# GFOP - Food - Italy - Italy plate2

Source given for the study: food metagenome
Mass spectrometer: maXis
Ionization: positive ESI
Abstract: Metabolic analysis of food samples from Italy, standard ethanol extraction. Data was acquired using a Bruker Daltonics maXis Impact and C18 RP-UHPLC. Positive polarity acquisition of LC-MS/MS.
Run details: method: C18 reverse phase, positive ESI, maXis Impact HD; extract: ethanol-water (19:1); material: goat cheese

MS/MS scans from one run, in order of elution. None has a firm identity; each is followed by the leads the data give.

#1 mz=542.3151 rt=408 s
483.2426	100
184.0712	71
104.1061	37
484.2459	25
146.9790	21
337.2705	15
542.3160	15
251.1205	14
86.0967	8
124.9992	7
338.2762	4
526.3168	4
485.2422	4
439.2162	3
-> Probably LPC 18:2, C26H50NO7P, as [M+Na]+. A better scan would help confirm this.
Fragment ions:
- m/z 86.0967 C5H12N+
- m/z 104.1061 C5H14NO+
- m/z 483.2426 C23H41NaO7P+ loss of C3H9N
- m/z 542.3160 C26H50NNaO7P+ (precursor)

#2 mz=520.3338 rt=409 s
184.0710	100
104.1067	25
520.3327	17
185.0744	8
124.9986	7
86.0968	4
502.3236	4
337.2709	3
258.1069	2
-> A weak lead: LPC 18:2, C26H50NO7P, [M+H]+.
Fragment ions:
- m/z 104.1067 C5H14NO+
- m/z 124.9986 C2H6O4P+
- m/z 184.0710 C5H15NO4P+
- m/z 520.3327 C26H51NO7P+ (precursor)

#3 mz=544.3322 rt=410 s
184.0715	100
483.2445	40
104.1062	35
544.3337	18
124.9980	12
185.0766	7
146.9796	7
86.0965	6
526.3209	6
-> Probably LPC 20:4, C28H50NO7P, as [M+H]+.
Fragment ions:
- m/z 86.0965 C5H12N+
- m/z 104.1062 C5H14NO+
- m/z 124.9980 C2H6O4P+
- m/z 184.0715 C5H15NO4P+
- m/z 544.3337 C28H51NO7P+ (precursor)

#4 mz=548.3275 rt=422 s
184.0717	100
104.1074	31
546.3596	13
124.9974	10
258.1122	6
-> Best ion formula, uncertain: C27H51NO8P+.
Fragment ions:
- m/z 104.1074 C5H14NO+
- m/z 184.0717 C5H15NO4P+

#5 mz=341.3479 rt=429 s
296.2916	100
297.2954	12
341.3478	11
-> C21H45N2O+; most likely C21H44N2O as [M+H]+. No structure assigned. Class: Fatty Acyls.
Fragment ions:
- m/z 296.2916 C19H38NO+ loss of C2H7N
Structure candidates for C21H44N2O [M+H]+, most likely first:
- N-[3-(dimethylamino)propyl]hexadecanamide, CCCCCCCCCCCCCCCC(=O)NCCCN(C)C (0.46)
- N-[2-(dimethylamino)ethyl]heptadecanamide, CCCCCCCCCCCCCCCCC(=O)NCCN(C)C (0.05)
- not listed (0.49)

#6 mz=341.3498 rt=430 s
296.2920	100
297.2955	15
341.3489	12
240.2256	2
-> Likely N-[3-(dimethylamino)propyl]hexadecanamide, CCCCCCCCCCCCCCCC(=O)NCCCN(C)C or a close isomer (C21H44N2O, [M+H]+). Class: Fatty Acyls.
Fragment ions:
- m/z 296.2920 C19H38NO+ loss of C2H7N
- m/z 341.3489 C21H45N2O+ (precursor)
Structure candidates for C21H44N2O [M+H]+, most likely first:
- N-[3-(dimethylamino)propyl]hexadecanamide, CCCCCCCCCCCCCCCC(=O)NCCCN(C)C (0.74)
- not listed (0.26)

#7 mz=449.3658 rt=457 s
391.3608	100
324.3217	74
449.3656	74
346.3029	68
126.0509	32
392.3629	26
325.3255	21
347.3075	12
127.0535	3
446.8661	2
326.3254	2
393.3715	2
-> Tentatively carboxymethyl-dimethyl-[3-(octadecanoylamino)propyl]azanium, CCCCCCCCCCCCCCCCCC(=O)NCCC[N+](C)(C)CC(=O)[O-] or a related isomer (C25H50N2O3, [M+Na]+).
Fragment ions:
- m/z 126.0509 C4H9NNaO2+
- m/z 324.3217 C21H42NO+ loss of C4H8NNaO2
- m/z 391.3608 C23H48N2NaO+ loss of C2H2O2
- m/z 449.3656 C25H50N2NaO3+ (precursor)
Structure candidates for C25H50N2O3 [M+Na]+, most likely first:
- carboxymethyl-dimethyl-[3-(octadecanoylamino)propyl]azanium, CCCCCCCCCCCCCCCCCC(=O)NCCC[N+](C)(C)CC(=O)[O-] (0.55)
- not listed (0.45)

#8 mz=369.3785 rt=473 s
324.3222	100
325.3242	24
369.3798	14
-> Likely Stearamidopropyl dimethylamine, CCCCCCCCCCCCCCCCCC(=O)NCCCN(C)C or a close isomer (C23H48N2O, [M+H]+). Class: Fatty Acyls. A better scan would help confirm this.
Fragment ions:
- m/z 324.3222 C21H42NO+ loss of C2H7N
- m/z 369.3798 C23H49N2O+ (precursor)
Structure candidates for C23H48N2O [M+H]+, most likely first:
- Stearamidopropyl dimethylamine, CCCCCCCCCCCCCCCCCC(=O)NCCCN(C)C (0.72)
- not listed (0.28)

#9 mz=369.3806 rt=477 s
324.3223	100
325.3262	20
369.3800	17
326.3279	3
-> Likely Stearamidopropyl dimethylamine, CCCCCCCCCCCCCCCCCC(=O)NCCCN(C)C or a close isomer (C23H48N2O, [M+H]+). Class: Fatty Acyls.
Fragment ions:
- m/z 324.3223 C21H42NO+ loss of C2H7N
- m/z 369.3800 C23H49N2O+ (precursor)
Structure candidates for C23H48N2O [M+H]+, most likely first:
- Stearamidopropyl dimethylamine, CCCCCCCCCCCCCCCCCC(=O)NCCCN(C)C (0.80)
- not listed (0.20)

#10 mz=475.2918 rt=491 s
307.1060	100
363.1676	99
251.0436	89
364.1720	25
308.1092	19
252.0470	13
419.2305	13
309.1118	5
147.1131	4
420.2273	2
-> [M+H]+ of C28H43O4P; best candidate, uncertain: bis(2,4-ditert-butylphenyl) hydrogen phosphate, CC(C)(C)c1ccc(OP(=O)(O)Oc2ccc(C(C)(C)C)cc2C(C)(C)C)c(C(C)(C)C)c1. Class: Organic phosphoric acids and derivatives.
Fragment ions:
- m/z 251.0436 C12H12O4P+
- m/z 307.1060 C16H20O4P+ loss of C12H24
- m/z 363.1676 C20H28O4P+ loss of C8H16
- m/z 419.2305 C24H36O4P+ loss of C4H8
Structure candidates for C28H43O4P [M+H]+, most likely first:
- bis(2,4-ditert-butylphenyl) hydrogen phosphate, CC(C)(C)c1ccc(OP(=O)(O)Oc2ccc(C(C)(C)C)cc2C(C)(C)C)c(C(C)(C)C)c1 (0.58)
- not listed (0.42)

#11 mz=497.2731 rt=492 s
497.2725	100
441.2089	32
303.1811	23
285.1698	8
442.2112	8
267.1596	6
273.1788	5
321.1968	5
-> Composition C28H43NaO4P+; not identified further. Another ion of the same compound would help confirm this.

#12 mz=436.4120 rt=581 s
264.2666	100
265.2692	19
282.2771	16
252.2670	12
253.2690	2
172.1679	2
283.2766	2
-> Probably Cer 28:1;O2, C28H55NO3, as [M+H-H2O]+.
Fragment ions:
- m/z 252.2670 C17H34N+ loss of C11H20O2
- m/z 264.2666 C18H34N+ loss of C10H20O2
- m/z 282.2771 C18H36NO+ loss of C10H18O

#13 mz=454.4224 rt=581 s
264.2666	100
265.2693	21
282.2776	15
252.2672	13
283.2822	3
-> A weak lead: Cer 28:1;O2, C28H55NO3, [M+H]+.
Fragment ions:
- m/z 252.2672 C17H34N+
- m/z 264.2666 C18H34N+ loss of C10H22O3
- m/z 282.2776 C18H36NO+ loss of C10H20O2

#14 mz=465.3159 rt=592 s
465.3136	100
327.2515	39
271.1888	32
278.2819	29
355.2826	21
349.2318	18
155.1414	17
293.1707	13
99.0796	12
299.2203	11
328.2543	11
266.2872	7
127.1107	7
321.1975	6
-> Best ion formula, uncertain: C25H46NaO6+.
Fragment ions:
- m/z 99.0796 C6H11O+
- m/z 127.1107 C8H15O+
- m/z 155.1414 C10H19O+
- m/z 293.1707 C15H26NaO4+ loss of C10H20O2
- m/z 349.2318 C19H34NaO4+ loss of C6H12O2
- m/z 465.3136 C25H46NaO6+ (precursor)

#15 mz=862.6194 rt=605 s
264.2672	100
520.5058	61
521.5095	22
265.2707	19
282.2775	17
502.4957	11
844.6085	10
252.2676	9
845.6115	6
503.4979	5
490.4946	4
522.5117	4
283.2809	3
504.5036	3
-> Probably Hex2Cer 34:1;O2, C46H87NO13, as [M+H]+.
Fragment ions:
- m/z 252.2676 C17H34N+
- m/z 264.2672 C18H34N+
- m/z 282.2775 C18H36NO+
- m/z 490.4946 C33H64NO+
- m/z 502.4957 C34H64NO+
- m/z 520.5058 C34H66NO2+
- m/z 844.6085 C46H86NO12+ loss of H2O

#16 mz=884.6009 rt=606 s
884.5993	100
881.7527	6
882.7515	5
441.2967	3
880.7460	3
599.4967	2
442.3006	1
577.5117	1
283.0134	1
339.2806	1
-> Composition C46H87NNaO13+; not identified further. Another ion of the same compound would help confirm this.

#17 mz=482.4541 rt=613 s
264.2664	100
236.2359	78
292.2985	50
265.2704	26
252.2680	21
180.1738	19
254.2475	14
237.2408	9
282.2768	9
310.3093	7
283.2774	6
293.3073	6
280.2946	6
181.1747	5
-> C30H60NO3+; most likely C30H59NO3 as [M+H]+. No structure assigned. Class: Sphingolipids. A better scan would help confirm this.
Fragment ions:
- m/z 180.1738 C12H22N+
- m/z 236.2359 C16H30N+
- m/z 252.2680 C17H34N+
- m/z 254.2475 C16H32NO+
- m/z 264.2664 C18H34N+
- m/z 282.2768 C18H36NO+
- m/z 292.2985 C20H38N+ loss of C10H22O3
- m/z 310.3093 C20H40NO+ loss of C10H20O2

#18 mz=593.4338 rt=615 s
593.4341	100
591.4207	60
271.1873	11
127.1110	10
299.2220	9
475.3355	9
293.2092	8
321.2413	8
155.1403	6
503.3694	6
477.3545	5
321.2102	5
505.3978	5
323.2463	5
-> Best ion formula, uncertain: C33H62NaO7+.

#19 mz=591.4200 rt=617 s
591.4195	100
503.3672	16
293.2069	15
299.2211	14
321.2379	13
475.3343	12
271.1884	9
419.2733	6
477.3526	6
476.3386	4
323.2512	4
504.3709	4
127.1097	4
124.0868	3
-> C33H60NaO7+; most likely C33H60O7 as [M+Na]+. No structure assigned.
Fragment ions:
- m/z 127.1097 C8H15O+
- m/z 293.2069 C16H30NaO3+
- m/z 321.2379 C18H34NaO3+
- m/z 323.2512 C18H36NaO3+
- m/z 419.2733 C23H40NaO5+ loss of C10H20O2
- m/z 475.3343 C27H48NaO5+ loss of C6H12O2

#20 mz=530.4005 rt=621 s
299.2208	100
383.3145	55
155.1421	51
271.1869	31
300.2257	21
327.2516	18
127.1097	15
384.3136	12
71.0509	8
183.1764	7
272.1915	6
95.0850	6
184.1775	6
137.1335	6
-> Best ion formula, uncertain: C29H56NO7+.
Fragment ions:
- m/z 71.0509 C4H7O+
- m/z 95.0850 C7H11+
- m/z 127.1097 C8H15O+
- m/z 137.1335 C10H17+
- m/z 155.1421 C10H19O+
- m/z 271.1869 C15H27O4+
- m/z 299.2208 C17H31O4+
- m/z 327.2516 C19H35O4+
- m/z 383.3145 C23H43O4+ loss of C6H13NO3
- m/z 384.3136 C22H42NO4+ loss of C7H14O3

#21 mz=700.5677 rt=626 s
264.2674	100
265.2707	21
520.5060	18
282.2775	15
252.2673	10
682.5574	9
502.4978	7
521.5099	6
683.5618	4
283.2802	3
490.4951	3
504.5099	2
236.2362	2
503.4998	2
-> Probably HexCer 34:1;O2, C40H77NO8, as [M+H]+.
Fragment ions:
- m/z 252.2673 C17H34N+
- m/z 264.2674 C18H34N+
- m/z 282.2775 C18H36NO+
- m/z 502.4978 C34H64NO+ loss of C6H14O7
- m/z 520.5060 C34H66NO2+ loss of C6H12O6
- m/z 682.5574 C40H76NO7+ loss of H2O

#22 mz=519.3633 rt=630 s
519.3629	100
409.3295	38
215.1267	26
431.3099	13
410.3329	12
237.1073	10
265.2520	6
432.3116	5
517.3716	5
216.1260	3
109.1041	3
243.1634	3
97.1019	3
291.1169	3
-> Best ion formula, uncertain: C29H52NaO6+.
Fragment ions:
- m/z 97.1019 C7H13+
- m/z 237.1073 C11H18NaO4+
- m/z 291.1169 C14H20NaO5+
- m/z 519.3629 C29H52NaO6+ (precursor)

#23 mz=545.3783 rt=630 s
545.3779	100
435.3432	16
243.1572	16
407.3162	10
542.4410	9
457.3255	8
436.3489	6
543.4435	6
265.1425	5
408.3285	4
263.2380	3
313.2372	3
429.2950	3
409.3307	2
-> Best ion formula, uncertain: C31H54NaO6+.
Fragment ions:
- m/z 263.2380 C18H31O+
- m/z 429.2950 C25H42NaO4+ loss of C6H12O2
- m/z 545.3779 C31H54NaO6+ (precursor)

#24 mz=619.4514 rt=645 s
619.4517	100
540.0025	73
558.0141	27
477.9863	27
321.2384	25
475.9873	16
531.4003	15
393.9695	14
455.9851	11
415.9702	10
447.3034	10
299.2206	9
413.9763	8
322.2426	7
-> Best ion formula, uncertain: C35H64NaO7+. Much of the strong signal is not assigned to this ion.

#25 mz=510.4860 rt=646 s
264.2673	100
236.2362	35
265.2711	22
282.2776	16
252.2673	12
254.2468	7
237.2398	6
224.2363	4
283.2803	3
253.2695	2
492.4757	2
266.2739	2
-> A weak lead: Cer 32:1;O2, C32H63NO3, [M+H]+.
Fragment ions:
- m/z 236.2362 C16H30N+
- m/z 252.2673 C17H34N+
- m/z 254.2468 C16H32NO+
- m/z 264.2673 C18H34N+
- m/z 282.2776 C18H36NO+

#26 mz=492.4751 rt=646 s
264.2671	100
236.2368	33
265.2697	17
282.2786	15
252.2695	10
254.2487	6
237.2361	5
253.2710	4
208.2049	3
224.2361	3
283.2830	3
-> A weak lead: Cer 32:1;O2, C32H63NO3, [M+H-H2O]+.
Fragment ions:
- m/z 236.2368 C16H30N+
- m/z 252.2695 C17H34N+
- m/z 254.2487 C16H32NO+
- m/z 264.2671 C18H34N+
- m/z 282.2786 C18H36NO+

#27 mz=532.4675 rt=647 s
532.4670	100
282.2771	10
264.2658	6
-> A weak lead: Cer 32:1;O2, C32H63NO3, [M+Na]+. Another ion of the same compound would help confirm this.
Fragment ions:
- m/z 282.2771 C18H36NO+
- m/z 532.4670 C32H63NNaO3+ (precursor)

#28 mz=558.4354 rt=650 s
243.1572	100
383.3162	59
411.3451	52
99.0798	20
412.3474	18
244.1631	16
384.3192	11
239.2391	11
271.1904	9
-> Best ion formula, uncertain: C31H60NO7+.
Fragment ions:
- m/z 99.0798 C6H11O+
- m/z 239.2391 C16H31O+
- m/z 243.1572 C13H23O4+
- m/z 271.1904 C15H27O4+
- m/z 383.3162 C23H43O4+ loss of C8H17NO3
- m/z 411.3451 C25H47O4+ loss of C6H13NO3

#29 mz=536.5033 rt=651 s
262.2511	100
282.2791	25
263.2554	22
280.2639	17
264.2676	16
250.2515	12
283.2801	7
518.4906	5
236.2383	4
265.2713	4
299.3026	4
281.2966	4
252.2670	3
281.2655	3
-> A weak lead: Cer 34:2;O2, C34H65NO3, [M+H]+.
Fragment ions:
- m/z 236.2383 C16H30N+
- m/z 250.2515 C17H32N+
- m/z 262.2511 C18H32N+
- m/z 264.2676 C18H34N+
- m/z 280.2639 C18H34NO+
- m/z 282.2791 C18H36NO+
- m/z 518.4906 C34H64NO2+ loss of H2O
